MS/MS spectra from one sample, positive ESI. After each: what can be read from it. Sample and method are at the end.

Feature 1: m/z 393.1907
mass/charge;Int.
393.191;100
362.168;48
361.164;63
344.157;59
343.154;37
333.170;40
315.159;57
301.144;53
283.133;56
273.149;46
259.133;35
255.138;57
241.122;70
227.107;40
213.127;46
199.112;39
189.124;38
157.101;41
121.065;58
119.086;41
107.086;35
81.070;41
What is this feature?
Losses from the precursor: C2H4O2 to 333.170, C6H12O6 to 213.127. C21H29O7+; most likely C21H28O7 as [M+H]+. No structure assigned. Retention time: 9.2 min.

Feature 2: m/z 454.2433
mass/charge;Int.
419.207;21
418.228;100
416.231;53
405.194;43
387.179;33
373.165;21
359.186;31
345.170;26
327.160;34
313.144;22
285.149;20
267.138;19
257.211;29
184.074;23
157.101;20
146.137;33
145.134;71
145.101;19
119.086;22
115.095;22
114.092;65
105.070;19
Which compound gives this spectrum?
Losses from the precursor: H2O + NH3 to 419.207. The ion is C23H36NO8+. Retention time: 9.2 min.

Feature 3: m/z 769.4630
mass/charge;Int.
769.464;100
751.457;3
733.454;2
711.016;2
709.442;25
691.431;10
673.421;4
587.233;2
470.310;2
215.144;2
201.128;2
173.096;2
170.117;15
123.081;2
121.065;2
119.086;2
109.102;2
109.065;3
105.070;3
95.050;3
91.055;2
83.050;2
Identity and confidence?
Losses from the precursor: H2O to 751.457. Best ion formula, uncertain: C43H65N2O10+. Retention time: 9.3 min.

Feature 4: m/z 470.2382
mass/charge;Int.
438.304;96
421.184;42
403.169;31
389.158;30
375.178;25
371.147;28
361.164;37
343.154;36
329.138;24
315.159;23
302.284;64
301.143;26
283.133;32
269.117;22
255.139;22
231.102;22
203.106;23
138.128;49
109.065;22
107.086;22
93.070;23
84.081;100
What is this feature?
The ion is C23H36NO9+. A better scan would help confirm this. Retention time: 9.3 min.

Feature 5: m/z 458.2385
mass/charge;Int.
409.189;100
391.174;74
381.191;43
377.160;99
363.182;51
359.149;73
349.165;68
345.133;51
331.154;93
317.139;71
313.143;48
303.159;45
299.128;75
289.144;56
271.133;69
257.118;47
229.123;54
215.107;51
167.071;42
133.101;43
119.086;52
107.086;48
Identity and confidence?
C22H36NO9+; most likely C22H32O9 as [M+NH4]+. No structure assigned. Retention time: 9.3 min.

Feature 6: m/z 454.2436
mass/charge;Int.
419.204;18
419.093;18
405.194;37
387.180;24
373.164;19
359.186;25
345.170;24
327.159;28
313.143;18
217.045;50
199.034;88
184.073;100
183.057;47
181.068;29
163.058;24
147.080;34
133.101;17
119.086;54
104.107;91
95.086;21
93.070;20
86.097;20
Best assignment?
Small ions: 147.080 C10H11O+, 119.086 C9H11+, 104.107 C5H14NO+. Retention time: 9.3 min.

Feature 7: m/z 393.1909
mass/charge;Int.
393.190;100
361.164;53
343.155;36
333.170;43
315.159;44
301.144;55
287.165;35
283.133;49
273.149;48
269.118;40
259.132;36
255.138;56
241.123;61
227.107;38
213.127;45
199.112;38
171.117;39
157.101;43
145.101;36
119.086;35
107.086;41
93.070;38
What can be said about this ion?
Losses from the precursor: C2H4O2 to 333.170, C6H12O6 to 213.127. C21H29O7+; most likely C21H28O7 as [M+H]+. No structure assigned. Retention time: 9.4 min.

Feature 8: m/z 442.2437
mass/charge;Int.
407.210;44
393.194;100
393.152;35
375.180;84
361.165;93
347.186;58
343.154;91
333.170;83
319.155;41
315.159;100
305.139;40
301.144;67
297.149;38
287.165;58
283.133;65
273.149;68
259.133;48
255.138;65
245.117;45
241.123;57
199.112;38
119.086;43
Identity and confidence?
C22H36NO8+; most likely C22H32O8 as [M+NH4]+. No structure assigned. Retention time: 9.4 min.

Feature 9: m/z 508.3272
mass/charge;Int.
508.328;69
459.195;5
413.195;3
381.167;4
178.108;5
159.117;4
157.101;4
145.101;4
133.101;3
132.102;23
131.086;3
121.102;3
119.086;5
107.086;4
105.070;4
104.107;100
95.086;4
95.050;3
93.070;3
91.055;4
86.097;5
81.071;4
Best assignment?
Tentatively CCC=CCC=CCC=CCC=CCC=CCC(=O)OCC(O)COC(OCC[N+](C)(C)C)C(=O)[O-] or a related isomer (C28H45NO7, [M+H]+). Retention time: 9.5 min.
Structure candidates for C28H45NO7 [M+H]+, most likely first: CCC=CCC=CCC=CCC=CCC=CCC(=O)OCC(O)COC(OCC[N+](C)(C)C)C(=O)[O-]: 0.63; none of these: 0.37

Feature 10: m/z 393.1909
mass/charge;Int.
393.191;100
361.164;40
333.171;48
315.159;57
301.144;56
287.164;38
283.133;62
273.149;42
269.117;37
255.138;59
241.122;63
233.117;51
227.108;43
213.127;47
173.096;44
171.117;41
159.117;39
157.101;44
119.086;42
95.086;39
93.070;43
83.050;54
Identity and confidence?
Losses from the precursor: C2H4O2 to 333.171, C6H12O6 to 213.127. C21H29O7+; most likely C21H28O7 as [M+H]+. No structure assigned. Retention time: 9.5 min.

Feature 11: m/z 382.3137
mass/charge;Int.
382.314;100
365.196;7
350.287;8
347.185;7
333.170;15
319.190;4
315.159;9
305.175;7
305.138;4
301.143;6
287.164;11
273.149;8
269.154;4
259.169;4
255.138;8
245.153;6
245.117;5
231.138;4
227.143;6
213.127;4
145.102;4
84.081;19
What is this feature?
Small ions: 145.102 C11H13+, 84.081 C5H10N+. Retention time: 9.6 min.

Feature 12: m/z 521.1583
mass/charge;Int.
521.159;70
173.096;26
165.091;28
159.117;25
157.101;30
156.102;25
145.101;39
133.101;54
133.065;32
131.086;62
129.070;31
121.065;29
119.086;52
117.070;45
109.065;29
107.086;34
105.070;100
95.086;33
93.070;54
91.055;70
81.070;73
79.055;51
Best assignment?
Small ions: 105.070 C8H9+, 91.055 C7H7+, 81.070 C6H9+. Candidate ion formulas, none certain: C24H29N2O9S+ (score 0.18, explains 96%). Retention time: 9.6 min.

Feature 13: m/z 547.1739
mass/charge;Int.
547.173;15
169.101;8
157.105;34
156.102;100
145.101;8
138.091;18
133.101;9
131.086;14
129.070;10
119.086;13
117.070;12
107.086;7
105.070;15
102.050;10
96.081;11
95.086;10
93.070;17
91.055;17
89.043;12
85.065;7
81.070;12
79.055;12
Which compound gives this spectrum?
Small ions: 156.102 C8H14NO2+, 138.091 C8H12NO+, 91.055 C7H7+. Candidate ion formulas, none certain: C26H31N2O9S+ (score 0.34, explains 96%). Retention time: 9.8 min.

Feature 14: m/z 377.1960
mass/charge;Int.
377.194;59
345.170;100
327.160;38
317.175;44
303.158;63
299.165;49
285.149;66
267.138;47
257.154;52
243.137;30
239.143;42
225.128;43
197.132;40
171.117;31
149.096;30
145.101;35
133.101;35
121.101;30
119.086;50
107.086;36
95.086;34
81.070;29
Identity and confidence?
Losses from the precursor: CH4O to 345.170, C2H4O2 to 317.175, C6H12O6 to 197.132. Small ions: 145.101 C11H13+, 119.086 C9H11+, 107.086 C8H11+. Retention time: 9.8 min.

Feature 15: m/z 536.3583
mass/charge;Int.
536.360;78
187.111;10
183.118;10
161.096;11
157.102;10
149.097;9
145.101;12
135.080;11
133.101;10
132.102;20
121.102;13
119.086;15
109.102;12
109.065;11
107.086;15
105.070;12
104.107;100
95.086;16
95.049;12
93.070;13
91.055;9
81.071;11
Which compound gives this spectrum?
Best ion formula, uncertain: C30H50NO7+. Retention time: 9.9 min.

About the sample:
Source given for the study: environmental samples
Instrument: Q Exactive
Sample: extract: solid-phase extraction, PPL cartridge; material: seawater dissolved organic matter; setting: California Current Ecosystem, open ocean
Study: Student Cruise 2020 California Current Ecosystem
